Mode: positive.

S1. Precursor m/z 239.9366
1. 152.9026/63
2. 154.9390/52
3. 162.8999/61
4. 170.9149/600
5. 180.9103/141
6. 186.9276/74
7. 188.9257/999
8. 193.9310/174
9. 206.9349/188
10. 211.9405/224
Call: Reads as inorganic or metal-containing ion. Estimated probability 0.80. Elutes at 30 s.

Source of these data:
Source: Leptospira
MS platform: maXis
Study design: Leptospira were grown in two media, EMJH and a minimal medium (MM), and extracted at different culture volumes to optimize extraction. Metabolite profiles are compared across media and volumes, with blank injections as controls.
Method: C18 RP-UHPLC, maXis Impact, positive mode
Extract: 80 mL culture volume extracted
Medium: minimal medium (MM)
Keywords: seed grants, leptospira
